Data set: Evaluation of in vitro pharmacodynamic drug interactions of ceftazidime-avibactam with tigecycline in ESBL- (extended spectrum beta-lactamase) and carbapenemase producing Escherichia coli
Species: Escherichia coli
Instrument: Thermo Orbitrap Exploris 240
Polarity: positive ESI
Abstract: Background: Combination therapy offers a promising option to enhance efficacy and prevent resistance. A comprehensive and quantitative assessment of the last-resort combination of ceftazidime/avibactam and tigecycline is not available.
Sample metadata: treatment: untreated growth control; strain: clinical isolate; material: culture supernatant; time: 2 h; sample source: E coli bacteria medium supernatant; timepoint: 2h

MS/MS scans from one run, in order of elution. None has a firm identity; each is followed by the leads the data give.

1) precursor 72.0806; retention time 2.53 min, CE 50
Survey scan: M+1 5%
44.0494 15
53.0385 21
55.0541 999 C4H7+ (loss of NH3)
56.0494 10
57.0572 150
72.0807 815 precursor
-> Composition C4H10N+; not identified further. May be an in-source fragment. (p = 1.00)

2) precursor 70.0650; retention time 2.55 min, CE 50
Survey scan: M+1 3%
43.0541 9 C3H7+ (loss of HCN)
68.0493 9
70.0650 999 precursor
-> Composition C4H8N+; not identified further. (p = 0.99)

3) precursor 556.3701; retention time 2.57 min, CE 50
70.0650 999 C4H8N+
72.0806 254 C4H10N+
86.0964 570 C5H12N+
297.0381 185
298.2139 205
-> Ion formula probably C27H50N5O7+. (p = 0.51)

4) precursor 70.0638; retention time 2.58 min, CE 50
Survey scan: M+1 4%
41.0384 7 C3H5+ (loss of CH3N)
43.0541 11 C3H7+ (loss of HCN)
68.0494 7
70.0650 999 precursor
-> Ion formula probably C4H8N+. (p = 0.88)

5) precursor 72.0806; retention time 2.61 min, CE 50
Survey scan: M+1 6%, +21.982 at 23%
44.0494 12
53.0385 17
55.0541 999 C4H7+ (loss of NH3)
56.0494 19
57.0572 151
72.0807 851 precursor
-> Composition C4H10N+; not identified further. May be an in-source fragment. (p = 1.00)

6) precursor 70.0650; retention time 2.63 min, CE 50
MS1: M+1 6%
41.0384 8 C3H5+ (loss of CH3N)
43.0542 16 C3H7+ (loss of HCN)
68.0494 13
70.0650 999 precursor
-> Composition C4H8N+; not identified further. (p = 0.99)

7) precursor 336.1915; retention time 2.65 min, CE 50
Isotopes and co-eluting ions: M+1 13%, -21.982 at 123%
63.4676 35
68.2977 37
72.0807 475 C4H10N+
95.5894 40
96.5622 36
103.2613 40
120.0806 999 C8H10N+
157.5034 38
219.1497 123 C13H19N2O+
228.4097 504
228.4404 70
-> C17H26N3O4+; most likely C17H25N3O4 as [M+H]+. No structure assigned. (p = 1.00).
Ranked candidates for C17H25N3O4 [M+H]+: Phe-Val-Ala, CC(NC(=O)C(NC(=O)C(N)Cc1ccccc1)C(C)C)C(=O)O (30%) | Val-Phe-Ala, CC(NC(=O)C(Cc1ccccc1)NC(=O)C(N)C(C)C)C(=O)O (9%) | Val-Ala-Phe, CC(NC(=O)C(N)C(C)C)C(=O)NC(Cc1ccccc1)C(=O)O (4%) | other (57%)

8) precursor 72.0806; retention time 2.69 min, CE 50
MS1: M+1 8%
42.0338 13
53.0385 13
55.0541 999 C4H7+ (loss of NH3)
56.0495 15
57.0572 155
72.0807 811 precursor
-> Composition C4H10N+; not identified further. May be an in-source fragment. (p = 1.00)

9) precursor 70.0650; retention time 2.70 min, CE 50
41.0384 7 C3H5+ (loss of CH3N)
43.0541 12 C3H7+ (loss of HCN)
68.0491 6
70.0650 999 precursor
-> Composition C4H8N+; not identified further. (p = 0.99)

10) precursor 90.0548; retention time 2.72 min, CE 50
42.7086 35
42.8444 34
44.0494 999 C2H6N+ (loss of CH2O2)
74.8728 38
90.0547 49 precursor
-> C3H8NO2+; most likely C3H7NO2 as [M+H]+. No structure assigned. This scan alone may not settle the call. (p = 0.78).
Ranked candidates for C3H7NO2 [M+H]+: Alanine, CC(N)C(=O)O (31%) | Sarcosine, CNCC(=O)O (3%) | beta-Alanine, NCCC(=O)O (3%) | other (63%)

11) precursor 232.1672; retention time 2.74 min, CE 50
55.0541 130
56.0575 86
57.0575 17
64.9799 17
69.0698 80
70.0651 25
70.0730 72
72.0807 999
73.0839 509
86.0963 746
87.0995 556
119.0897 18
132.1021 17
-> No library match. No confident formula. Small ions: 86.0963 C5H12N+, 72.0807 C4H10N+, 69.0698 C5H9+, 55.0541 C4H7+. Possible markers: 86.0963 (leucine or isoleucine immonium). The spectrum may be mixed.

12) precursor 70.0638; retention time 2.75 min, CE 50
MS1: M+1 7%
41.0385 8 C3H5+ (loss of CH3N)
43.0541 13 C3H7+ (loss of HCN)
68.0492 9
70.0650 999 precursor
-> Ion formula probably C4H8N+. (p = 0.88)

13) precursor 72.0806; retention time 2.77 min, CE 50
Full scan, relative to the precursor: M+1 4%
42.0338 14
44.0493 11
53.0384 26
55.0541 999 C4H7+ (loss of NH3)
56.0494 15
57.0572 148
72.0807 844 precursor
-> Composition C4H10N+; not identified further. (p = 1.00)

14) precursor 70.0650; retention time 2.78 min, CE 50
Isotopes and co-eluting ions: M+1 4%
41.0385 9 C3H5+ (loss of CH3N)
42.0336 5 C2H4N+ (loss of C2H4)
43.0541 11 C3H7+ (loss of HCN)
68.0494 8
70.0650 999 precursor
-> Composition C4H8N+; not identified further. May be an in-source fragment. (p = 0.99)

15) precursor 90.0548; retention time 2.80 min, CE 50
43.6465 39
44.0494 999 C2H6N+ (loss of CH2O2)
51.0805 41
57.1600 37
58.4432 37
72.0801 49
81.3586 37
-> C3H8NO2+; most likely C3H7NO2 as [M+H]+. No structure assigned. This scan alone may not settle the call. (p = 0.78).
Ranked candidates for C3H7NO2 [M+H]+: Alanine, CC(N)C(=O)O (31%) | other (69%)

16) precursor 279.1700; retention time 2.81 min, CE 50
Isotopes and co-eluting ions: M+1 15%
86.0963 999 C5H12N+
103.0540 12
120.0807 203 C8H10N+
166.0861 57 C9H12NO2+
-> Tentatively H-Leu-Phe-OH, CC(C)CC(N)C(=O)NC(Cc1ccccc1)C(=O)O or a related isomer (C15H22N2O3, [M+H]+). (p = 0.53).
Ranked candidates for C15H22N2O3 [M+H]+: H-Leu-Phe-OH, CC(C)CC(N)C(=O)NC(Cc1ccccc1)C(=O)O (53%) | H-Ile-Phe, CCC(C)C(N)C(=O)NC(Cc1ccccc1)C(=O)O (6%) | other (41%)

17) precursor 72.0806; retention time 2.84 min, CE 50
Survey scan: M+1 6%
42.0337 11
53.0384 15
55.0541 999 C4H7+ (loss of NH3)
57.0572 141
72.0807 859 precursor
-> Composition C4H10N+; not identified further. (p = 1.00)

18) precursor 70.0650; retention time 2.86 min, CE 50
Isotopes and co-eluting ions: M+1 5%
43.0541 14 C3H7+ (loss of HCN)
68.0493 8
70.0650 999 precursor
-> Composition C4H8N+; not identified further. May be an in-source fragment. (p = 0.99)

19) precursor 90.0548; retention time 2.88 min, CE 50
44.0494 999 C2H6N+ (loss of CH2O2)
77.1301 35
84.9160 40
-> C3H8NO2+; most likely C3H7NO2 as [M+H]+. No structure assigned. This scan alone may not settle the call. (p = 0.78).
Ranked candidates for C3H7NO2 [M+H]+: Alanine, CC(N)C(=O)O (31%) | beta-Alanine, NCCC(=O)O (3%) | Sarcosine, CNCC(=O)O (3%) | other (63%)

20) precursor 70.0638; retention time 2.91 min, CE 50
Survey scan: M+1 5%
41.0385 7 C3H5+ (loss of CH3N)
43.0541 11 C3H7+ (loss of HCN)
68.0494 9
70.0650 999 precursor
-> Ion formula probably C4H8N+. (p = 0.88)

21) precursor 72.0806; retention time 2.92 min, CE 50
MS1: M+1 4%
53.0384 21
55.0541 999 C4H7+ (loss of NH3)
56.0493 13
57.0572 144
72.0807 985 precursor
-> Composition C4H10N+; not identified further. (p = 1.00)

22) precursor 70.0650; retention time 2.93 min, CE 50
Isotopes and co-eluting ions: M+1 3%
41.0385 7 C3H5+ (loss of CH3N)
43.0541 11 C3H7+ (loss of HCN)
68.0495 10
70.0650 999 precursor
-> Composition C4H8N+; not identified further. May be an in-source fragment. (p = 0.99)
